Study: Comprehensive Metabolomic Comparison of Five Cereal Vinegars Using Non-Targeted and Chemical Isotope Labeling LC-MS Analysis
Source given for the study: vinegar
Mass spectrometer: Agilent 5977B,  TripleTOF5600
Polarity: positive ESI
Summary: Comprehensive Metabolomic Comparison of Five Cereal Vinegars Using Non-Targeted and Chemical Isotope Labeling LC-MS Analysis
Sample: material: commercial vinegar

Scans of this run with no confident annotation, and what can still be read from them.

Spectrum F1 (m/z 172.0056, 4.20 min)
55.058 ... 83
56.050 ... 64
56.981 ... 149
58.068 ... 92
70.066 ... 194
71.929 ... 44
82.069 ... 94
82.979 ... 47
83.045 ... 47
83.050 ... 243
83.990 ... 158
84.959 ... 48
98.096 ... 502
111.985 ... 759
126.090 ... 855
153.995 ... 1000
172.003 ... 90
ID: Tentatively 2-acetyl-1,3-thiazole-4-carboxylic acid, CC(=O)c1nc(C(=O)O)cs1 or a related isomer (C6H5NO3S, [M+H]+). Some main peaks are unassigned, so the spectrum may be mixed.

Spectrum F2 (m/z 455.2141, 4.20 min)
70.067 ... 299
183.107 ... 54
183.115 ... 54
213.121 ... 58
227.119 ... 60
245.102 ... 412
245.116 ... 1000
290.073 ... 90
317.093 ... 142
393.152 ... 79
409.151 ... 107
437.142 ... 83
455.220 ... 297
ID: Likely formula C20H30N4O8 ([M+H]+, ion C20H31N4O8+).
Structure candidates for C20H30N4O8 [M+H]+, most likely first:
  CC(C)C(NC(=O)C1CCC(=O)N1)C(=O)N1CCCC1C(=O)NC(CCC(=O)O)C(=O)O (in silico), p=10%
  not listed, p=90%
Peak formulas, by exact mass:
  227.119 = C14H15N2O+
  409.151 = C18H23N3O8+•

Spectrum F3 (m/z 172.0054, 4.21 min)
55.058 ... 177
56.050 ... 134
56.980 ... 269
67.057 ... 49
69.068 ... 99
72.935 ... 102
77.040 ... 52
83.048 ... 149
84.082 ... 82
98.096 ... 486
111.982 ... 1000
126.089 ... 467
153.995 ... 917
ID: The ion is C6H6NO3S+. Some main peaks are unassigned, so the spectrum may be mixed.

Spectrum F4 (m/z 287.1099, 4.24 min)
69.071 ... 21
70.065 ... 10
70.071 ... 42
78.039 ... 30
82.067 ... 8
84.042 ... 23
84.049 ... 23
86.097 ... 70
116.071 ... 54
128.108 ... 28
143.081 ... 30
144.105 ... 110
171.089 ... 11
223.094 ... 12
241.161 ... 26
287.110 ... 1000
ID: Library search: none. No formula scored well. Neutral losses: CH2O2 + H2O to 223.094. By mass alone: 143.081 C6H11N2O2+, 86.097 C5H12N+, 70.065 C4H8N+.

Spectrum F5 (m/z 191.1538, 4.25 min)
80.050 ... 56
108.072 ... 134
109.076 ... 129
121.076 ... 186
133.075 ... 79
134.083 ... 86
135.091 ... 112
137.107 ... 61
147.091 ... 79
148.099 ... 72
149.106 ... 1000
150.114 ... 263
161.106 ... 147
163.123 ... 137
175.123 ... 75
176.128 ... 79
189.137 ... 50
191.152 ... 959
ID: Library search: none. No formula scored well. Neutral losses: C2H4 to 163.123, C4H8 to 135.091. By mass alone: 109.076 C6H9N2+, 80.050 C5H6N+.

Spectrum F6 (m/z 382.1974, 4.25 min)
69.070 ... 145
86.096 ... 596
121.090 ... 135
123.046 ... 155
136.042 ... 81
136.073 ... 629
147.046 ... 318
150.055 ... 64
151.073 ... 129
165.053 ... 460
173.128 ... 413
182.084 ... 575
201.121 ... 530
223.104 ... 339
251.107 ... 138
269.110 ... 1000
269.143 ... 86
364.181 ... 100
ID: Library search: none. No formula scored well. By mass alone: 86.096 C5H12N+, 69.070 C5H9+.

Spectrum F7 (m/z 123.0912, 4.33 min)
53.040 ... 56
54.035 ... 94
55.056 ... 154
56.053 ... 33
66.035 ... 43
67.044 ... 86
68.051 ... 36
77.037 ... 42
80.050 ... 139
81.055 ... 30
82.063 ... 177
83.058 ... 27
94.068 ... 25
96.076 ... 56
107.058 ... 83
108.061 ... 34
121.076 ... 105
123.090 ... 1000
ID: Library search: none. No formula scored well. By mass alone: 121.076 C7H9N2+, 80.050 C5H6N+, 68.051 C4H6N+, 66.035 C4H4N+, 53.040 C4H5+.

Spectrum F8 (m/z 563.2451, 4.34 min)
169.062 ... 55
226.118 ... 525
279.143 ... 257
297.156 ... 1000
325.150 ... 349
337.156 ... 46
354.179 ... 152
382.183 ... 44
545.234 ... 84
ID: Best ion formula, uncertain: C25H35N6O9+.
Peak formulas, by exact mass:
  169.062 = C7H9N2O3+
  226.118 = C10H16N3O3+
  337.156 = C20H21N2O3+
  382.183 = C14H28N3O9+
  545.234 = C25H33N6O8+ loss of H2O

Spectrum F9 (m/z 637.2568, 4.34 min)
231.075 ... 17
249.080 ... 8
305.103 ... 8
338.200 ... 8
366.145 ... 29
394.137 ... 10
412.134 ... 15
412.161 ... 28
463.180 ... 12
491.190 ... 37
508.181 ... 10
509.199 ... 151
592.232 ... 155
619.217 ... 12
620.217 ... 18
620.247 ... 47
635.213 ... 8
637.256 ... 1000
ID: Likely formula C29H38N6O9 ([M+Na]+, ion C29H38N6NaO9+). This ion alone may not settle the call.
Peak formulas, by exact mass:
  231.075 = C10H12N2NaO3+
  637.256 = C29H38N6NaO9+ (precursor)

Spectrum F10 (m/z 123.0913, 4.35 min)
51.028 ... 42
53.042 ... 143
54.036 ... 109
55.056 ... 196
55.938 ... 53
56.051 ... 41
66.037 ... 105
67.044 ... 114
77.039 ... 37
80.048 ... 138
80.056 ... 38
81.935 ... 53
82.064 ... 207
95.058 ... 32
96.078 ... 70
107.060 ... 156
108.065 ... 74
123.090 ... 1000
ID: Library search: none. No formula scored well. By mass alone: 107.060 C6H7N2+, 77.039 C6H5+.

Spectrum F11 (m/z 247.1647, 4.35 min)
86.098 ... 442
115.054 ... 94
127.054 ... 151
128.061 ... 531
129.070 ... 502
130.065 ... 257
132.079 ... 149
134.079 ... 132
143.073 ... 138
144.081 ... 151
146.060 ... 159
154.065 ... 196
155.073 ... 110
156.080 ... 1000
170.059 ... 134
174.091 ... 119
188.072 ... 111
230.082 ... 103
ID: Likely formula C11H22N2O4 ([M+H]+, ion C11H23N2O4+).

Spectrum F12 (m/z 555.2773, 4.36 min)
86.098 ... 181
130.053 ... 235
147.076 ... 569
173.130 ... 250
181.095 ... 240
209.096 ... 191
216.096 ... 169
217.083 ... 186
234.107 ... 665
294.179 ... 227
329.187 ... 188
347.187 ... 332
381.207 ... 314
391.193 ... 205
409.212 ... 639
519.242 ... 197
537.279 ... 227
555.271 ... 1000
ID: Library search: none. No formula scored well. By mass alone: 147.076 C5H11N2O3+.

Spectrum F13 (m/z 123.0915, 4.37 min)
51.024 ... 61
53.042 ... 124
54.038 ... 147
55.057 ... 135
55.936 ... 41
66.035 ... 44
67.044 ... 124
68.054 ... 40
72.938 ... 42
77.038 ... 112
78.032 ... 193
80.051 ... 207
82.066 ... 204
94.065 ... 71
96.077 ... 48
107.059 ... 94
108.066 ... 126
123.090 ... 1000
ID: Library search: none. No formula scored well. By mass alone: 108.066 C3H10NO3+, 94.065 C6H8N+, 82.066 C5H8N+, 80.051 C5H6N+, 66.035 C4H4N+.

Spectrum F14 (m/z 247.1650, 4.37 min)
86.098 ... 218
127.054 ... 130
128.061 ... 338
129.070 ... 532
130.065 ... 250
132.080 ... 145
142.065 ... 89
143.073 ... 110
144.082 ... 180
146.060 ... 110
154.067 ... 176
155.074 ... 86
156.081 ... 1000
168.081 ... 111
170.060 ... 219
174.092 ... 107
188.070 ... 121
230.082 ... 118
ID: Likely formula C11H22N2O4 ([M+H]+, ion C11H23N2O4+). Some main peaks are unassigned, so the spectrum may be mixed.

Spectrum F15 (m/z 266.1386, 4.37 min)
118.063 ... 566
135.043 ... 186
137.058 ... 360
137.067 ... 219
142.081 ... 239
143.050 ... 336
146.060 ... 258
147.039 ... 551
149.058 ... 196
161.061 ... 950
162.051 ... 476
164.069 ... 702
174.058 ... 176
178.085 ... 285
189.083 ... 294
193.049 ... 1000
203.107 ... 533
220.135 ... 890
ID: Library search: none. No formula scored well. Neutral losses: CH2O2 to 220.135.

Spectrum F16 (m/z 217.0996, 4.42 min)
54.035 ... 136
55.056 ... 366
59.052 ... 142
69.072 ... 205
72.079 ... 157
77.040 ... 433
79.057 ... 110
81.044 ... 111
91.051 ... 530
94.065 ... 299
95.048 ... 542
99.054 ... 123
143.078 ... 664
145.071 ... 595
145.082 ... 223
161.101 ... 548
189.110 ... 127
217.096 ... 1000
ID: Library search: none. No formula scored well. By mass alone: 94.065 C6H8N+, 81.044 C4H5N2+, 77.040 C6H5+, 54.035 C3H4N+.

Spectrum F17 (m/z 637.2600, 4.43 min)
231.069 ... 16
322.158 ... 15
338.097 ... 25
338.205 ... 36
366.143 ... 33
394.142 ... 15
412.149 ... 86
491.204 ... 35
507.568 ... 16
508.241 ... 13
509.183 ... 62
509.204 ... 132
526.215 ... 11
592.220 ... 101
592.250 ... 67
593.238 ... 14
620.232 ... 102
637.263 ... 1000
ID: Likely formula C29H38N6O9 ([M+Na]+, ion C29H38N6NaO9+). This ion alone may not settle the call.
Peak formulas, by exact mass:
  526.215 = C25H33N3NaO8+
  620.232 = C29H35N5NaO9+ loss of NH3
  637.263 = C29H38N6NaO9+ (precursor)

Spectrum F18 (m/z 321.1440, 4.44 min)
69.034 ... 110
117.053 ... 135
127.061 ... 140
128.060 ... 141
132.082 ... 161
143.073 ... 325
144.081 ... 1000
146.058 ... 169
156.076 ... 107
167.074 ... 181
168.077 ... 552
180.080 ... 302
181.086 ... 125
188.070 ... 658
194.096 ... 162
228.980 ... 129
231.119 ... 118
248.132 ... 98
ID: Best ion formula, uncertain: C16H21N2O5+.
Peak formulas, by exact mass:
  69.034 = C4H5O+
  132.082 = C9H10N+
  143.073 = C10H9N+•
  144.081 = C10H10N+
  167.074 = C12H9N+•
  168.077 = C9H12O3+•
  180.080 = C13H10N+
  188.070 = C11H10NO2+
  194.096 = C14H12N+

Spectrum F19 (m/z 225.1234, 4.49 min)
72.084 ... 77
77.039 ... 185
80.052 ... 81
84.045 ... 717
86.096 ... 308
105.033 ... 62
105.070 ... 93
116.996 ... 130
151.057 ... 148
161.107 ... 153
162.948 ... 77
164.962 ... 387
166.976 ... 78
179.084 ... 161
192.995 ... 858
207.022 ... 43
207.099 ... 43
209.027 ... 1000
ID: Best ion formula, uncertain: C11H17N2O3+. A better scan would help confirm this. Some main peaks are unassigned, so the spectrum may be mixed.

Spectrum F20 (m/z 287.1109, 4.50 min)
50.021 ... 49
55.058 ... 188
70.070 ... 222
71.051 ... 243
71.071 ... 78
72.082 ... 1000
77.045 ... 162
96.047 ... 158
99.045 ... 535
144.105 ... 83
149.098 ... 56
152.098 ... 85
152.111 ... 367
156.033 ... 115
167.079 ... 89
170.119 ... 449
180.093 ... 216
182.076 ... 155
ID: The ion is C11H20NaO7+. This ion alone may not settle the call. Some main peaks are unassigned, so the spectrum may be mixed.

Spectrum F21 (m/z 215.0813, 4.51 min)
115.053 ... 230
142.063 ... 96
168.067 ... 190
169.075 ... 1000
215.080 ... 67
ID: Best ion formula, uncertain: C12H11N2O2+. This spectrum alone may not be enough to confirm it.
Peak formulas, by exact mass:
  168.067 = C11H8N2+•
  169.075 = C11H9N2+ loss of CH2O2
  215.080 = C12H11N2O2+ (precursor)

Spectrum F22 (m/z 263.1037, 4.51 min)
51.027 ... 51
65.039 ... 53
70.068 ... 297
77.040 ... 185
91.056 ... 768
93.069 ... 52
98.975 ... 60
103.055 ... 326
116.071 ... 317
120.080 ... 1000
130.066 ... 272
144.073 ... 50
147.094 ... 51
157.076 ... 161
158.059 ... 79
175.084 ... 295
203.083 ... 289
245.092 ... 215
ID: Tentatively O=C(O)CC1NC(=O)C(Cc2ccccc2)NC1=O or a related isomer (C13H14N2O4, [M+H]+).
Structure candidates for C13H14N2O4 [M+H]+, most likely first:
  O=C(O)CC1NC(=O)C(Cc2ccccc2)NC1=O, p=62%
  6-amino-3-benzyl-1,4-oxazocane-2,5,8-trione, NC1CC(=O)OC(=O)C(Cc2ccccc2)NC1=O, p=6%
  not listed, p=32%
Peak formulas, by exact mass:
  65.039 = C5H5+
  77.040 = C6H5+
  93.069 = C7H9+
  103.055 = C8H7+
  116.071 = C5H10NO2+
  120.080 = C8H10N+
  130.066 = C9H8N+
  157.076 = C10H9N2+
  158.059 = C10H8NO+
  203.083 = C11H11N2O2+ loss of C2H4O2
  245.092 = C13H13N2O3+ loss of H2O

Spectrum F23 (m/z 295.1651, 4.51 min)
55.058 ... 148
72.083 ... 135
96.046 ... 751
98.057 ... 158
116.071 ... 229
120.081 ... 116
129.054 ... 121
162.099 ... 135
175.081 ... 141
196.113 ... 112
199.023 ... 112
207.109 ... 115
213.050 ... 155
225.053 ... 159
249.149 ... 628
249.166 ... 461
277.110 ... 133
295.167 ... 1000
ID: Best ion formula, uncertain: C15H23N2O4+.

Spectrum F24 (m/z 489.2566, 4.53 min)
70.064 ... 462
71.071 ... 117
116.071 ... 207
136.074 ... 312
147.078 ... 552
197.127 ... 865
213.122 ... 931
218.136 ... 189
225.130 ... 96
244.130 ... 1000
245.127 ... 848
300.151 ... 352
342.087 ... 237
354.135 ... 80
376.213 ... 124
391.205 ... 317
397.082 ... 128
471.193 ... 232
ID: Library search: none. No formula scored well. By mass alone: 116.071 C5H10NO2+, 70.064 C4H8N+.

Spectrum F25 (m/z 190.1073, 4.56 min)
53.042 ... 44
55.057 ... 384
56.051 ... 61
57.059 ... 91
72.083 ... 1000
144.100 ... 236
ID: Best ion formula, uncertain: C8H16NO4+. This spectrum alone may not be enough to confirm it. Some main peaks are unassigned, so the spectrum may be mixed.
